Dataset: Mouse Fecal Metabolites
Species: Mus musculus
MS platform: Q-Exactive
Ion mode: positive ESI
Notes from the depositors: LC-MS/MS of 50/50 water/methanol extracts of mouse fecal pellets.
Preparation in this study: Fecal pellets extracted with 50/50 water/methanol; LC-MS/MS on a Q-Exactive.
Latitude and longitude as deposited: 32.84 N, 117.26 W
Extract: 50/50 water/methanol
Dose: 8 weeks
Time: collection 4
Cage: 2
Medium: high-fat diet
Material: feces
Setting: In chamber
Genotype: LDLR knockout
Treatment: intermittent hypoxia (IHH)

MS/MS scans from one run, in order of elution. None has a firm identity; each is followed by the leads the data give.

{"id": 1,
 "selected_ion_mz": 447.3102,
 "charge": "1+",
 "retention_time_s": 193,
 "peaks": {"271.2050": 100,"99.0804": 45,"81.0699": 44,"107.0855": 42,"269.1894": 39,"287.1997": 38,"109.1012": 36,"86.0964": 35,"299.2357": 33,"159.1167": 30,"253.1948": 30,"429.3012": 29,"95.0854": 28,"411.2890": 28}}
Neutral losses: H2O to 429.3012, 2 H2O to 411.2890. Low-mass fragments fit 159.1167 C12H15+, 109.1012 C8H13+, 107.0855 C8H11+, 95.0854 C7H11+, 86.0964 C5H12N+, 81.0699 C6H9+.

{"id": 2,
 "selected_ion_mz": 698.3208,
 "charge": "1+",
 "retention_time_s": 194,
 "peaks": {"450.1693": [100, "C21H28N3O6S+"],"451.1739": 37,"283.1433": 26,"301.1535": 24,"180.1019": [22, "C10H14NO2+"],"698.3210": [18, "C35H48N5O8S+ precursor"],"325.1538": 18,"284.1501": 16,"225.1385": 15,"271.1434": 14,"573.2368": [13, "C28H37N4O7S+"],"408.1587": [12, "C19H26N3O5S+"],"303.1693": 9,"574.2419": [9, "C33H36NO8+"]}}
Likely formula C35H47N5O8S ([M+H]+, ion C35H48N5O8S+).

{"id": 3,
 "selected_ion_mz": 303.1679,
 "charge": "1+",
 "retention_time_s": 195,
 "peaks": {"180.1019": [100, "C10H14NO2+"],"124.0758": [20, "C7H10NO+"],"181.1053": 10,"287.1995": 5,"259.2047": 5,"241.1952": 4,"95.0854": [4, "C7H11+"],"109.1012": [4, "C8H13+"],"257.1279": [4, "C15H17N2O2+ loss of C2H6O"],"138.0913": 4,"147.1169": 3,"123.1170": 3,"81.0700": 3,"257.1895": 3}}
Best ion formula, uncertain: C17H23N2O3+.

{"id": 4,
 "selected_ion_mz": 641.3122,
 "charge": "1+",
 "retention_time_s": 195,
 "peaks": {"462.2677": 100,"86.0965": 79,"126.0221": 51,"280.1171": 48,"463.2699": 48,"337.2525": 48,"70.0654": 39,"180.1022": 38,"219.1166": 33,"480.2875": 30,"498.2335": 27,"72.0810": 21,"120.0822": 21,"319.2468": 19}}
Low-mass fragments fit 86.0965 C5H12N+, 72.0810 C4H10N+, 70.0654 C4H8N+.

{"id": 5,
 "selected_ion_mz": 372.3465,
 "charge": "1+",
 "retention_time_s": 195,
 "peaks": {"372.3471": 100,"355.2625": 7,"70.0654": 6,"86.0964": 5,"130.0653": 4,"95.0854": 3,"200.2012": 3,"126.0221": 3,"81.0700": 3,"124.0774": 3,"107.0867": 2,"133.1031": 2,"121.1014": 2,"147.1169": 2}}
Best ion formula, uncertain: C22H46NO3+. A better scan would help confirm this.

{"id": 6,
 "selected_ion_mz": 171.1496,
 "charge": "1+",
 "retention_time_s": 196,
 "peaks": {"171.1491": [100, "C9H19N2O+ precursor"],"89.0709": [98, "C3H9N2O+ loss of C6H10"],"72.0446": [67, "C3H6NO+ loss of C6H13N"],"150.0142": 33,"83.0856": [21, "C6H11+ loss of C3H8N2O"],"122.0195": 15,"148.9773": 13,"55.0551": [7, "C4H7+"],"130.9683": 7,"132.0055": 7,"109.1022": [5, "C8H13+ loss of CH6N2O"],"86.0969": 3,"69.0704": 3,"104.0348": 3}}
Tentatively 3-Cyclohexyl-1,1-dimethylurea, CN(C)C(=O)NC1CCCCC1 (C9H18N2O, [M+H]+).
Structure candidates for C9H18N2O [M+H]+, most likely first: 62% 3-Cyclohexyl-1,1-dimethylurea, CN(C)C(=O)NC1CCCCC1; 38% other

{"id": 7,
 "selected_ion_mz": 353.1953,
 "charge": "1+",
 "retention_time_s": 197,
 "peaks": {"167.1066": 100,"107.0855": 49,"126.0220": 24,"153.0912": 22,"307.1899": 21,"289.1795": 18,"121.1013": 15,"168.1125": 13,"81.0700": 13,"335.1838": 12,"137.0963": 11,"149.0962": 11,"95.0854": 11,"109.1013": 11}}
Neutral losses: H2O to 335.1838, CH2O2 to 307.1899, CH2O2 + H2O to 289.1795. Low-mass fragments fit 121.1013 C9H13+, 109.1013 C8H13+, 107.0855 C8H11+, 95.0854 C7H11+, 81.0700 C6H9+.

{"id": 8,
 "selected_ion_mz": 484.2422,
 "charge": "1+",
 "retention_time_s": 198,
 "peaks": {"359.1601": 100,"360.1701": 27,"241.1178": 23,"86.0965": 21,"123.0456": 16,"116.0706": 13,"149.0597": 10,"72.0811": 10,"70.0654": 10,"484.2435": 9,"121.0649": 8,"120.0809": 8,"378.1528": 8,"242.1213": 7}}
Low-mass fragments fit 120.0809 C8H10N+, 116.0706 C5H10NO2+, 86.0965 C5H12N+, 72.0811 C4H10N+, 70.0654 C4H8N+.

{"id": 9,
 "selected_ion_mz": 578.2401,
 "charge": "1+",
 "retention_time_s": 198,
 "peaks": {"126.0221": [100, "C2H8NO3S+"],"462.2674": [98, "C22H40NO9+"],"337.2520": [74, "C24H33O+"],"463.2711": 39,"319.2411": [38, "C24H31+"],"86.0965": [34, "C5H12N+"],"209.1326": [30, "C16H17+"],"227.1431": [28, "C16H19O+"],"208.0640": [27, "C7H14NO4S+"],"70.0654": [23, "C4H8N+"],"213.1637": [22, "C16H21+"],"159.1172": [20, "C12H15+"],"199.1510": [20, "C12H23S+"],"107.0856": [19, "C8H11+"]}}
Tentatively 3-Sulfocholyltaurine, CC(CCC(=O)NCCS(=O)(=O)O)C1CCC2C3C(O)CC4CC(OS(=O)(=O)O)CCC4(C)C3CC(O)C12C or a related isomer (C26H45NO10S2, [M+H-H2O]+). Class: Steroids and steroid derivatives.
Structure candidates, most likely first: 20% 3-Sulfocholyltaurine, CC(CCC(=O)NCCS(=O)(=O)O)C1CCC2C3C(O)CC4CC(OS(=O)(=O)O)CCC4(C)C3CC(O)C12C as [M+H-H2O]+; 7% CC(CCC(=O)NCCS(=O)(=O)O)C1CCC2C3C(OS(=O)(=O)O)CC4CC(O)CCC4(C)C3CC(O)C12C as [M+H-H2O]+; 6% CC(CCC(=O)NCCS(=O)(=O)O)C1CCC2C3C(O)C=C4CC(OS(=O)(=O)O)CCC4(C)C3CCC12C as [M+H]+; 67% other

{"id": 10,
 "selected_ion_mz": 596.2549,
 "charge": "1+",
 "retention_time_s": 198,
 "peaks": {"462.2672": 100,"126.0220": [88, "C2H8NO3S+"],"337.2518": [73, "C24H33O+"],"319.2413": [38, "C24H31+"],"463.2705": 34,"209.1325": [31, "C16H17+"],"227.1430": [29, "C16H19O+"],"208.0638": [26, "C7H14NO4S+"],"338.2551": 19,"199.1483": [17, "C15H19+"],"213.1637": [16, "C16H21+"],"159.1167": [14, "C12H15+"],"227.1783": [13, "C17H23+"],"480.2778": [12, "C22H42NO10+"]}}
Tentatively 3-Sulfocholyltaurine, CC(CCC(=O)NCCS(=O)(=O)O)C1CCC2C3C(O)CC4CC(OS(=O)(=O)O)CCC4(C)C3CC(O)C12C or a related isomer (C26H45NO10S2, [M+H]+).
Structure candidates for C26H45NO10S2 [M+H]+, most likely first: 40% 3-Sulfocholyltaurine, CC(CCC(=O)NCCS(=O)(=O)O)C1CCC2C3C(O)CC4CC(OS(=O)(=O)O)CCC4(C)C3CC(O)C12C; 13% CC(CCC(=O)NCCS(=O)(=O)O)C1CCC2C3C(OS(=O)(=O)O)CC4CC(O)CCC4(C)C3CC(O)C12C; 6% CC(CCC(=O)NCCS(=O)(=O)O)C1CCC2C3C(OS(=O)(=O)O)C(O)C4CC(O)CCC4(C)C3CCC12C; 41% other

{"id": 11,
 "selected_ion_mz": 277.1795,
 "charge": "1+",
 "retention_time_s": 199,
 "peaks": {"277.1792": [100, "C17H25O3+ precursor"],"231.1741": [60, "C16H23O+ loss of CH2O2"],"123.0805": [48, "C8H11O+"],"121.1013": [38, "C9H13+"],"109.0649": [27, "C7H9O+"],"213.1638": [27, "C16H21+ loss of CH2O2 + H2O"],"95.0855": [16, "C7H11+"],"139.1121": [14, "C9H15O+"],"173.1327": [12, "C13H17+"],"232.1776": 11,"107.0856": [11, "C8H11+"],"93.0708": [11, "C7H9+"],"131.0874": 10,"121.0663": 10}}
Tentatively 13-Keto-8(14)-Podocarpen-18-oic acid, CC1(C(=O)O)CCCC2(C)C3CCC(=O)C=C3CCC12 (C17H24O3, [M+H]+).
Structure candidates for C17H24O3 [M+H]+, most likely first: 59% 13-Keto-8(14)-Podocarpen-18-oic acid, CC1(C(=O)O)CCCC2(C)C3CCC(=O)C=C3CCC12; 41% other

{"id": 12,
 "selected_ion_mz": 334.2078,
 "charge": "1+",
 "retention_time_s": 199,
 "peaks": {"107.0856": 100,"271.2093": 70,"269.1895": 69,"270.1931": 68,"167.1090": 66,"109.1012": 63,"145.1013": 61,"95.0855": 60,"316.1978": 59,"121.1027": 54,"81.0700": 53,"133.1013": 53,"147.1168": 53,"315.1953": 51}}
Best ion formula, uncertain: C20H29O4+. What was isolated is the M+1 isotope of that ion.

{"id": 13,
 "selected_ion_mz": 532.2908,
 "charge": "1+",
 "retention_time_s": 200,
 "peaks": {"462.2674": 100,"126.0220": [82, "C2H8NO3S+"],"337.2516": [49, "C24H33O+"],"255.2102": [37, "C19H27+"],"253.1987": [35, "C16H29S+"],"480.2778": 34,"86.0964": [28, "C5H12N+"],"478.2628": [26, "C26H40NO5S+ loss of 3 H2O"],"335.2365": [22, "C24H31O+"],"227.1432": [21, "C16H19O+"],"208.0637": [20, "C7H14NO4S+"],"319.2419": [20, "C24H31+"],"460.2513": [20, "C26H38NO4S+ loss of H8O4"],"209.1356": [19, "C13H21S+"]}}
Likely formula C26H45NO8S ([M+H]+, ion C26H46NO8S+). Class: Steroids and steroid derivatives.

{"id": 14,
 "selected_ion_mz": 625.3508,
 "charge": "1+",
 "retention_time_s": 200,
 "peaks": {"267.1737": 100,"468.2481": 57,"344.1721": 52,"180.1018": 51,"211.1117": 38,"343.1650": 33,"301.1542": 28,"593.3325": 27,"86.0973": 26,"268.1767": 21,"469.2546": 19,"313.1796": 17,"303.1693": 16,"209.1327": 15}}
Low-mass fragments fit 86.0973 C5H12N+.

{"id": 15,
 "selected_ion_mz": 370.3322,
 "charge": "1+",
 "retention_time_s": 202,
 "peaks": {"370.3316": [100, "C22H44NO3+ precursor"],"216.1958": [4, "C12H26NO2+"],"200.2011": [4, "C12H26NO+"],"353.2473": 3,"86.0965": [2, "C5H12N+"],"95.0855": [2, "C7H11+"],"81.0700": [1, "C6H9+"],"159.1169": [1, "C12H15+"],"60.0448": [1, "C2H6NO+"],"107.0855": [1, "C8H11+"],"133.1014": [1, "C10H13+"],"145.1015": [1, "C11H13+"],"147.1172": [1, "C11H15+"],"126.0220": 1}}
Best ion formula, uncertain: C22H44NO3+.
